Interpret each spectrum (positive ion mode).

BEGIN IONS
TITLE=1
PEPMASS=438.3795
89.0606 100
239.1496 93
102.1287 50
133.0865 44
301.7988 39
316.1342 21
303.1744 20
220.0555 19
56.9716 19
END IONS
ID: Ion formula probably C23H52NO6+. Class: Organooxygen compounds. (p = 0.75). It comes off at 1.7 min. CE 40.
Fragment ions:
- 239.1496 C10H23O6+

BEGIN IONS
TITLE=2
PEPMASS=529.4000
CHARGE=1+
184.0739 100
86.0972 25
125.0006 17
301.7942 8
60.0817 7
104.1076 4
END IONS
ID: Small ions: 86.0972 C5H12N+, 60.0817 C3H10N+. It comes off at 1.5 min. CE 40.

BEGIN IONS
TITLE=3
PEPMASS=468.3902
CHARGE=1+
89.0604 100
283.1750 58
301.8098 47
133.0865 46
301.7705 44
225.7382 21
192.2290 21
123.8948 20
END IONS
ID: Ion formula probably C24H54NO7+. A better scan would help confirm this. It comes off at 1.7 min. CE 40.

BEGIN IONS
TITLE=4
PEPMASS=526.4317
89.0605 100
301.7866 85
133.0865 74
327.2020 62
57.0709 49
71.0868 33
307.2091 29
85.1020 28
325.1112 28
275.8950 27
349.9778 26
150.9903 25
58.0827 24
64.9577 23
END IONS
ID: [M+NH4]+ of C27H56O8; a weak lead is CCCCCCCCCCCCCOCCOCCOCCOCCOCCOCCOCCO or something close to it. It comes off at 1.7 min. CE 40.

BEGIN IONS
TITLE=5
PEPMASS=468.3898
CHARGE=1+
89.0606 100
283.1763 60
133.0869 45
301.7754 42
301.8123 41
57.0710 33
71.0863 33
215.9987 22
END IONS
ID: Likely formula C24H50O7 ([M+NH4]+, ion C24H54NO7+). Class: Organooxygen compounds. A better scan would help confirm this. (p = 0.72). It comes off at 1.6 min. CE 40.
Candidates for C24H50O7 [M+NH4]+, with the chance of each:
- Hexaethylene glycol monododecyl ether, CCCCCCCCCCCCOCCOCCOCCOCCOCCOCCO (10%)
- CCCCCCCCCCC(C)OCCOCCOCCOCCOCCOCCO (in silico) (7%)
- CC(C)CC(C)CC(CC(C)C)OCCOCCOCCOCCOCCOCCO (3%)
- something else (80%)
Fragment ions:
- 57.0710 C4H9+
- 71.0863 C5H11+
- 283.1763 C12H27O7+

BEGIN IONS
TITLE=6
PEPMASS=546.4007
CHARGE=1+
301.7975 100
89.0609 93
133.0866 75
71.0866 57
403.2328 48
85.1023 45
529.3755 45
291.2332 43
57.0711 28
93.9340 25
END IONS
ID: Likely formula C29H52O8 ([M+NH4]+, ion C29H56NO8+). (p = 0.74). It comes off at 1.6 min. CE 40.
Candidates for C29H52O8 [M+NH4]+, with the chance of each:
- CCCCCCCCCc1ccc(OCCOCCOCCOCCOCCOCCOCCO)cc1 (46%)
- something else (54%)
Fragment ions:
- 57.0711 C4H9+
- 71.0866 C5H11+
- 85.1023 C6H13+
- 291.2332 C19H31O2+
- 529.3755 C29H53O8+ (loss of NH3)

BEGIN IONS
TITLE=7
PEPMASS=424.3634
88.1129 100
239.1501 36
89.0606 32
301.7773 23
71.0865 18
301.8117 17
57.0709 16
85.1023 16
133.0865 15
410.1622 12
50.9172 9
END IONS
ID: Ion formula probably C22H50NO6+. Class: Organooxygen compounds. (p = 0.89). It comes off at 1.6 min. CE 40.
Fragment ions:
- 57.0709 C4H9+
- 71.0865 C5H11+
- 85.1023 C6H13+
- 239.1501 C10H23O6+

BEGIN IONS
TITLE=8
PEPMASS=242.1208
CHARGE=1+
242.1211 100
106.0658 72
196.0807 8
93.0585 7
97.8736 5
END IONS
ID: Likely formula C12H19NO2S ([M+H]+, ion C12H20NO2S+). A better scan would help confirm this. (p = 0.90). It comes off at 1.5 min. CE 40.
Fragment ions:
- 106.0658 C7H8N+
- 196.0807 C10H14NOS+ (loss of C2H6O)
- 242.1211 C12H20NO2S+ (precursor)

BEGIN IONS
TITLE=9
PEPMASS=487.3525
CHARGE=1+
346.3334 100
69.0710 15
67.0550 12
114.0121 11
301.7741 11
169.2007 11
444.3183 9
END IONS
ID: Small ions: 67.0550 C5H7+. Formula candidates: C29H47N2O4+ 0.27. It comes off at 1.5 min. CE 40.

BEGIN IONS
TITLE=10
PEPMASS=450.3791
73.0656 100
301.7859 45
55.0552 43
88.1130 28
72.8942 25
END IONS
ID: Ion formula probably C24H52NO6+. (p = 0.52) The spectrum may be mixed. It comes off at 1.6 min. CE 40.
Candidates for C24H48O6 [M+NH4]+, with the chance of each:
- 3-[tris(3-methoxypropoxy)methyl]undec-1-ene, C=CC(CCCCCCCC)C(OCCCOC)(OCCCOC)OCCCOC (14%)
- something else (86%)
Fragment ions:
- 55.0552 C4H7+
- 73.0656 C4H9O+
- 88.1130 C5H14N+

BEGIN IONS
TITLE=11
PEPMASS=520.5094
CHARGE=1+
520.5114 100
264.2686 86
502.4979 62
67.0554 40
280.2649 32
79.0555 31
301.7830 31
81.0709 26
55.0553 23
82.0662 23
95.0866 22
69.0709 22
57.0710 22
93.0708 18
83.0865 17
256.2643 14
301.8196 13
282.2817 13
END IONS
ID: Composition C34H66NO2+; not identified further. (p = 0.99). It comes off at 1.6 min. CE 40.
Fragment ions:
- 55.0553 C4H7+
- 57.0710 C4H9+
- 67.0554 C5H7+
- 69.0709 C5H9+
- 79.0555 C6H7+
- 81.0709 C6H9+
- 82.0662 C5H8N+
- 83.0865 C6H11+
- 93.0708 C7H9+
- 95.0866 C7H11+
- 256.2643 C16H34NO+
- 280.2649 C18H34NO+
- 282.2817 C18H36NO+
- 520.5114 C34H66NO2+ (precursor)

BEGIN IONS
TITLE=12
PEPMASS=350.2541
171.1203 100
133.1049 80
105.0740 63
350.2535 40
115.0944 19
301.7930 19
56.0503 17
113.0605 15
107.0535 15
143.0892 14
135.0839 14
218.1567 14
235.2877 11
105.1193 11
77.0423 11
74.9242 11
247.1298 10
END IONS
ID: Small ions: 113.0605 C6H9O2+, 56.0503 C3H6N+. It comes off at 1.6 min. CE 40.

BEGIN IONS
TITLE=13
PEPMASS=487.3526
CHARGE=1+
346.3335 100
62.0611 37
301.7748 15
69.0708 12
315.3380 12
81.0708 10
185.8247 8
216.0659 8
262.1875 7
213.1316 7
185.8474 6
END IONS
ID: Small ions: 81.0708 C6H9+, 69.0708 C5H9+. It comes off at 1.7 min. CE 40.

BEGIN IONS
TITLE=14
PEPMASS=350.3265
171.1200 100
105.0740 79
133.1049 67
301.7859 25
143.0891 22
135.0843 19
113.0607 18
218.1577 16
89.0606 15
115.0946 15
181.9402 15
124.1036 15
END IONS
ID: Ion formula probably C19H44NO4+. This spectrum alone may not be enough to confirm it. Much of the strong signal is not assigned to this ion. It comes off at 1.6 min. CE 40.

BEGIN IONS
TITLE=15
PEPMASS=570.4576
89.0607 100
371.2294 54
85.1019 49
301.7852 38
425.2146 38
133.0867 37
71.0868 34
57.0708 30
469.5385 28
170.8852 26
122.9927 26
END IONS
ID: Likely formula C29H60O9 ([M+NH4]+, ion C29H64NO9+). Class: Organooxygen compounds. (p = 0.82). It comes off at 1.7 min. CE 40.
Candidates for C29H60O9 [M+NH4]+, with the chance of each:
- CCCCCCCCCCCCCOCCOCCOCCOCCOCCOCCOCCOCCO (30%)
- something else (70%)
Fragment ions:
- 57.0708 C4H9+
- 71.0868 C5H11+
- 85.1019 C6H13+
- 89.0607 C4H9O2+
- 122.9927 C2H3O6+
- 133.0867 C6H13O3+
- 371.2294 C16H35O9+

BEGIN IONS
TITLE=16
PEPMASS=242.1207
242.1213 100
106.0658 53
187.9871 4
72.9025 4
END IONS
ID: Ion formula probably C12H20NO2S+. Class: Benzene and substituted derivatives. (p = 0.66). It comes off at 1.6 min. CE 40.
Fragment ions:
- 106.0658 C7H8N+
- 242.1213 C12H20NO2S+ (precursor)

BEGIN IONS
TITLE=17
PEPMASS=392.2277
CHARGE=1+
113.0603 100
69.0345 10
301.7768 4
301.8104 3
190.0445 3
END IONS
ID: [M+NH4]+ of C18H30O8; a weak lead is C=C(C)C(=O)OCCOCCOCCOCCOCCOC(=O)C(=C)C or something close to it. (p = 0.52). It comes off at 1.6 min. CE 40.
Candidates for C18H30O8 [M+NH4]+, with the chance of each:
- C=C(C)C(=O)OCCOCCOCCOCCOCCOC(=O)C(=C)C (36%)
- something else (64%)
Fragment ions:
- 69.0345 C4H5O+
- 113.0603 C6H9O2+

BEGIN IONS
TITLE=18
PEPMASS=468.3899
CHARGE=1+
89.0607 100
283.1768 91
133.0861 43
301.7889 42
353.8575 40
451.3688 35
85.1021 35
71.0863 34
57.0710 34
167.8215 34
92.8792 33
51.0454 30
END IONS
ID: Ion formula probably C24H54NO7+. (p = 0.56). It comes off at 1.5 min. CE 40.
Candidates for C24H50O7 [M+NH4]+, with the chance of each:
- Hexaethylene glycol monododecyl ether, CCCCCCCCCCCCOCCOCCOCCOCCOCCOCCO (46%)
- something else (54%)
Fragment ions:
- 57.0710 C4H9+
- 71.0863 C5H11+
- 85.1021 C6H13+
- 283.1768 C12H27O7+

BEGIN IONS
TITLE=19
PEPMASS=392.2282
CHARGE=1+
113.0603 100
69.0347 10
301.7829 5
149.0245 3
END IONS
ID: [M+NH4]+ of C18H30O8; a weak lead is C=C(C)C(=O)OCCOCCOCCOCCOCCOC(=O)C(=C)C or something close to it. (p = 0.52). It comes off at 1.5 min. CE 40.
Candidates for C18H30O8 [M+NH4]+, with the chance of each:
- C=C(C)C(=O)OCCOCCOCCOCCOCCOC(=O)C(=C)C (37%)
- something else (63%)
Fragment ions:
- 69.0347 C4H5O+
- 113.0603 C6H9O2+

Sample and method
Instrument: Thermo Q Exactive HF hybrid Orbitrap
Sample: run type: blank
Data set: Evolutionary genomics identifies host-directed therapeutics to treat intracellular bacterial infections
